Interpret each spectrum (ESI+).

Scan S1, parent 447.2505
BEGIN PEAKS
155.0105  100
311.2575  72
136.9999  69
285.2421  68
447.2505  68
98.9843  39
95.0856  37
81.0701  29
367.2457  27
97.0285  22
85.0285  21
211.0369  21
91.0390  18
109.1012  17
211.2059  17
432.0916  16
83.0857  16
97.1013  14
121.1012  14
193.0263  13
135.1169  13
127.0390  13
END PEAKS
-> Ion formula probably C22H40O7P+. (p = 0.51). Retention time: 605 s.

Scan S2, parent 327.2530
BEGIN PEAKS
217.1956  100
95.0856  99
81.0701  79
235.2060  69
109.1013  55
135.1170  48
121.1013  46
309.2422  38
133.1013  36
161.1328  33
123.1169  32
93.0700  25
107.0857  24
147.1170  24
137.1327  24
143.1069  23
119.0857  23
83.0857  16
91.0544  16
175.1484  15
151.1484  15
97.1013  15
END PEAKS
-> Losses from the precursor: H2O to 309.2422. Fragment formulas: 235.2060 C16H27O+, 217.1956 C16H25+, 95.0856 C7H11+, 81.0701 C6H9+. A weak lead: MG 16:2, C19H34O4, [M+H]+. (p = 0.68). Retention time: 594 s.

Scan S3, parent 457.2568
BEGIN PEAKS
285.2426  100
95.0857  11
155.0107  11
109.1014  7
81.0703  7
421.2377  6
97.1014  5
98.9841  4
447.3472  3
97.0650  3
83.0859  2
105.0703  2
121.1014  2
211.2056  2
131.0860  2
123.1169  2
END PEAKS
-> Likely the lipid LPG 14:0 (C20H41O9P, [M+H]+). (p = 0.85). Retention time: 593 s.

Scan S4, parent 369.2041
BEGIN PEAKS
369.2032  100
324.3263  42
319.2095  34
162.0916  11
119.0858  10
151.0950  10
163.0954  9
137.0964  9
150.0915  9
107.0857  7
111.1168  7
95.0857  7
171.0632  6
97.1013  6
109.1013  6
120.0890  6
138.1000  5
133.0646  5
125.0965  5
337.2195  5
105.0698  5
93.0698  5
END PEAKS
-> Composition C21H30NaO4+; not identified further. This scan alone may not settle the call. Retention time: 624 s.

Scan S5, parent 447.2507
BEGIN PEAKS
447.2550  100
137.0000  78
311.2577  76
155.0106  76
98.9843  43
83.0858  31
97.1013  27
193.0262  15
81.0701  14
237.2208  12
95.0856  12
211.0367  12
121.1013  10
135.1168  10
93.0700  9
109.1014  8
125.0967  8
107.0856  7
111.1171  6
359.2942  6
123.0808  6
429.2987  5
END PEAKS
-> By mass alone: 97.1013 C7H13+, 83.0858 C6H11+, 81.0701 C6H9+. Candidate ion formulas, none certain: C22H40O7P+, score 0.41. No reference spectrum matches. Retention time: 636 s.

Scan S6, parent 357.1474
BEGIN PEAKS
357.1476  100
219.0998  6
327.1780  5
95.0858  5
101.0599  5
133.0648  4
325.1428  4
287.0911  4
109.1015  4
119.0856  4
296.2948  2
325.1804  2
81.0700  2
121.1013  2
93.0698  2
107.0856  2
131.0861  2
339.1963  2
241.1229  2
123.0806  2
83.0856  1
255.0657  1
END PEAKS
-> By mass alone: 109.1015 C8H13+, 101.0599 C5H9O2+, 95.0858 C7H11+. Formula: undetermined. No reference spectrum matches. Retention time: 636 s.

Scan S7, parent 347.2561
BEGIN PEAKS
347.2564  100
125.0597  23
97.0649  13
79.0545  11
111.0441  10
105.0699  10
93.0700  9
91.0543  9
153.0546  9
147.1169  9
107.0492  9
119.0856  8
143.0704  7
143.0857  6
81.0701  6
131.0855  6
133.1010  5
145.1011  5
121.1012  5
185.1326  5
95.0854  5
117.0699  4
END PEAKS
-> Ion formula probably C22H35O3+. (p = 0.71). Retention time: 616 s.

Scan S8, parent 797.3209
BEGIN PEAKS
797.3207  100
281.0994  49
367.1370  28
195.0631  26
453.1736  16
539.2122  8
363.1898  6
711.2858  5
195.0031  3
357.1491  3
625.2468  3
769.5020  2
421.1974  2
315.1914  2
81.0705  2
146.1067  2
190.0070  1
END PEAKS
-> Likely formula C36H54O18 ([M+Na]+, ion C36H54NaO18+). Class: Carboxylic acids and derivatives. (p = 0.88). Retention time: 622 s.
Ranked candidates for C36H54O18 [M+Na]+: CC1CC(=O)OC(C)CC(=O)OC(C)CC(=O)OC(C)CC(=O)OC(C)CC(=O)OC(C)CC(=O)OC(C)CC(=O)OC(C)CC(=O)OC(C)CC(=O)O1 (in silico) 18% | other 82%

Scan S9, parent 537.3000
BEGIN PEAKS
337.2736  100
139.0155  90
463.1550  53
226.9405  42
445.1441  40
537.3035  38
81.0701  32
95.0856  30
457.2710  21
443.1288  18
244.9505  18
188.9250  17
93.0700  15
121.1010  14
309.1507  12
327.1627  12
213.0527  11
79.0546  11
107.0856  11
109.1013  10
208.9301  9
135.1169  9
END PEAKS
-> By mass alone: 95.0856 C7H11+, 93.0700 C7H9+, 81.0701 C6H9+. Formula: undetermined. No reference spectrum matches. Retention time: 603 s.

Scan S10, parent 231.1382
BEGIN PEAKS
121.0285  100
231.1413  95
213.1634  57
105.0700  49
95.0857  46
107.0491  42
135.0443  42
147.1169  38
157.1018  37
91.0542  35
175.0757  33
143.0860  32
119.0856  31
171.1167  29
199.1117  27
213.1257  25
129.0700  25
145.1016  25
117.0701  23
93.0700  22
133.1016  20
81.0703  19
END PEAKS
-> Losses from the precursor: CH4O to 199.1117, C4H8 to 175.0757, C2H4O2 to 171.1167. By mass alone: 107.0491 C7H7O+, 105.0700 C8H9+, 95.0857 C7H11+. Formula: undetermined. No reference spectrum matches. Retention time: 628 s.

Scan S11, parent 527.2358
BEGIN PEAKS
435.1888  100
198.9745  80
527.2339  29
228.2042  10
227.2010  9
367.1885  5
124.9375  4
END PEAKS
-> Candidate ion formulas, none certain: C26H36N2NaO8+, score 0.18; C23H35N4O10+, score 0.12. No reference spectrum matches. Retention time: 636 s.

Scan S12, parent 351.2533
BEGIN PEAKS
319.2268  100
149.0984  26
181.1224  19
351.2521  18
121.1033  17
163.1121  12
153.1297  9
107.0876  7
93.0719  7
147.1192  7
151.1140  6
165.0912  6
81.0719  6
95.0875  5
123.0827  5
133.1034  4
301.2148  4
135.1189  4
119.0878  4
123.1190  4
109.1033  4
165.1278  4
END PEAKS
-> Losses from the precursor: CH4O to 319.2268. Likely formula C21H34O4 ([M+H]+, ion C21H35O4+). This scan alone may not settle the call. (p = 0.72). Retention time: 636 s.

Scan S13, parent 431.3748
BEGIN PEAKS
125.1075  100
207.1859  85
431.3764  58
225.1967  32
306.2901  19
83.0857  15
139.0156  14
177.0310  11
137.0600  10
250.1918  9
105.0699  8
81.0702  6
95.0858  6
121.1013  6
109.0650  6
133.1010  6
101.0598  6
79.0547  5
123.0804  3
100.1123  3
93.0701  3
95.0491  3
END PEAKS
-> Fragments: 306.2901 C19H36N3+, 225.1967 C13H25N2O+, 207.1859 C13H23N2+, 125.1075 C7H13N2+. [M+H]+ of C26H46N4O; best candidate, uncertain: 1,3-dicyclohexyl-1-(N,N'-dicyclohexylcarbamimidoyl)urea, O=C(NC1CCCCC1)N(C(=NC1CCCCC1)NC1CCCCC1)C1CCCCC1. Class: Organic carbonic acids and derivatives. (p = 0.51). Retention time: 590 s.
Ranked candidates for C26H46N4O [M+H]+: 1,3-dicyclohexyl-1-(N,N'-dicyclohexylcarbamimidoyl)urea, O=C(NC1CCCCC1)N(C(=NC1CCCCC1)NC1CCCCC1)C1CCCCC1 51% | C1CCC(N=C(NC2CCCCC2)OC(=NC2CCCCC2)NC2CCCCC2)CC1 5% | other 44%

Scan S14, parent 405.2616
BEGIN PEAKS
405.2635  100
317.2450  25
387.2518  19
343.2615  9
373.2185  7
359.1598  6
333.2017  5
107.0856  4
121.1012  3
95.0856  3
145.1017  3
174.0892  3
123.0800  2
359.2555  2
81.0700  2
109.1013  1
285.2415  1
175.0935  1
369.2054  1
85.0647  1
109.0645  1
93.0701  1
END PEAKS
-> Losses from the precursor: H2O to 387.2518. Likely formula C22H38O5 ([M+Na]+, ion C22H38NaO5+). This scan alone may not settle the call. (p = 0.85). Retention time: 609 s.
Ranked candidates for C22H38O5 [M+Na]+: 16,16-dimethyl Prostaglandin E1, CCCCC(C)(C)C(O)C=CC1C(O)CC(=O)C1CCCCCCC(=O)O 4% | misoprostol, CCCCC(C)(O)CC=CC1C(O)CC(=O)C1CCCCCCC(=O)OC 3% | CCCCC(C)CC(O)C=CC1C(O)CC2CC(CCOCC(=O)O)CC21 3% | other 90%

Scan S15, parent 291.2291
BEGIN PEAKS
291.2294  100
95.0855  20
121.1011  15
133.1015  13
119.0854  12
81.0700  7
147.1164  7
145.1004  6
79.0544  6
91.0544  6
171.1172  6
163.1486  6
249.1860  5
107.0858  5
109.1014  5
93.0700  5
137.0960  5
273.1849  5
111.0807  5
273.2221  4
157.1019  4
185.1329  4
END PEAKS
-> Ion formula probably C17H32NaO2+. Another ion of the same compound would help confirm this. (p = 0.72). Retention time: 633 s.

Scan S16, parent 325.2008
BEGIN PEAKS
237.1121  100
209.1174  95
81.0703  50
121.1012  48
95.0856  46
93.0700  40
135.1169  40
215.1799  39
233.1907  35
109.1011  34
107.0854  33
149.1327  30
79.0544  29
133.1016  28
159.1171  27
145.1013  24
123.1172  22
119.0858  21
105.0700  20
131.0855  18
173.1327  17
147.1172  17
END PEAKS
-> Fragment formulas: 237.1121 C13H17O4+, 209.1174 C12H17O3+. Likely formula C18H28O5 ([M+H]+, ion C18H29O5+). (p = 0.75). Retention time: 607 s.

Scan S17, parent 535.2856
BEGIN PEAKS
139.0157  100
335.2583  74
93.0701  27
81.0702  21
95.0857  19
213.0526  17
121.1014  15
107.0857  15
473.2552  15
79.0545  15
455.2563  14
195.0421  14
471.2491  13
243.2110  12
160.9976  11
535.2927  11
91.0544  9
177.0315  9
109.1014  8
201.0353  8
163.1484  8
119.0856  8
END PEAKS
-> By mass alone: 95.0857 C7H11+, 93.0701 C7H9+, 81.0702 C6H9+. Candidate ion formulas, none certain: C26H48O7PS+, score 0.71. The first would be C26H47O7PS as [M+H]+. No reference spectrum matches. Retention time: 590 s.

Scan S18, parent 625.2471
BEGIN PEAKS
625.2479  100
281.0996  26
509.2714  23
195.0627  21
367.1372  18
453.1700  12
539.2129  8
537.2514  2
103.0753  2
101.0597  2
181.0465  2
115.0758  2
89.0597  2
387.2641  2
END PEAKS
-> Fragment formulas: 509.2714 C25H42NaO9+, 367.1372 C16H24NaO8+, 281.0996 C12H18NaO6+, 195.0627 C8H12NaO4+. [M+Na]+ of C28H42O14; best candidate, uncertain: CC1CC(=O)OC(C)CC(=O)OC(C)CC(=O)OC(C)CC(=O)OC(C)CC(=O)OC(C)CC(=O)OC(C)CC(=O)O1. (p = 0.55). Retention time: 603 s.
Ranked candidates for C28H42O14 [M+Na]+: CC1CC(=O)OC(C)CC(=O)OC(C)CC(=O)OC(C)CC(=O)OC(C)CC(=O)OC(C)CC(=O)OC(C)CC(=O)O1 55% | CCC1OC(=O)C(CC)OC(=O)C(CC)OC(=O)C(CC)OC(=O)C(CC)OC(=O)C(CC)OC(=O)C(CC)OC1=O 6% | other 39%

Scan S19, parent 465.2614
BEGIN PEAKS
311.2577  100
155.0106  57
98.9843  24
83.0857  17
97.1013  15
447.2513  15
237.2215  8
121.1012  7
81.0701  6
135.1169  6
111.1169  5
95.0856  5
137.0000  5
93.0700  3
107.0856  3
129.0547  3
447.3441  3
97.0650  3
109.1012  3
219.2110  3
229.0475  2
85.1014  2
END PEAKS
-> Losses from the precursor: H2O to 447.2513. Fragments: 311.2577 C19H35O3+, 155.0106 C3H8O5P+, 98.9843 H4O4P+. Ion formula probably C22H42O8P+. (p = 0.81). Retention time: 635 s.

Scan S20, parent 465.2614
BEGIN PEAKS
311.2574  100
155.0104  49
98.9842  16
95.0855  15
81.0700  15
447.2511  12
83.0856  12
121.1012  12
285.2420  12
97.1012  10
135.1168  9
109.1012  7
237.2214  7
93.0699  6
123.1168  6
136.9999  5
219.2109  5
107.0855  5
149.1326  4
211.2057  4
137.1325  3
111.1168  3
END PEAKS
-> Losses from the precursor: H2O to 447.2511. Ion formula probably C22H42O8P+. (p = 0.81). Retention time: 605 s.

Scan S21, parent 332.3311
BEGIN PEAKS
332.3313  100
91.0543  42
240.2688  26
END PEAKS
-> [M]+ of C23H42N; a weak lead is Benzyl-dimethyl-tetradecylammonium, CCCCCCCCCCCCCC[N+](C)(C)Cc1ccccc1 or something close to it. (p = 0.60). Retention time: 634 s.
Ranked candidates: Benzyl-dimethyl-tetradecylammonium, CCCCCCCCCCCCCC[N+](C)(C)Cc1ccccc1 as [M]+ 60% | Piptamine(antibiotic), CCCCCCCCCCCCCCCN(C)Cc1ccccc1 as [M+H]+ 3% | N-benzyl-14-methylpentadecan-1-amine, CC(C)CCCCCCCCCCCCCNCc1ccccc1 as [M+H]+ 3% | other 34%

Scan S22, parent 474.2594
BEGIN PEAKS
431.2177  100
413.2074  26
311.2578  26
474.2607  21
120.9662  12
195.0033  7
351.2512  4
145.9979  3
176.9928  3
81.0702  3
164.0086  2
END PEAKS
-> A weak lead: LPE 16:1, C21H42NO7P, [M+Na]+. (p = 0.52). Retention time: 589 s.

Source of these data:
Organism: Pseudo-nitzschia hasleana
Acquired on: Q-Exactive
Preparation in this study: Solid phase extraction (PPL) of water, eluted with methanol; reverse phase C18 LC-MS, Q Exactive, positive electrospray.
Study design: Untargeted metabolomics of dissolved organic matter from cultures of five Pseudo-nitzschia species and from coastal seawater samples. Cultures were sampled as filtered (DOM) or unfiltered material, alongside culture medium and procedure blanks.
Material: culture dissolved organic matter
Extract: filtered (DOM)
Title: Pseudonitzschia Metabolomes
Repository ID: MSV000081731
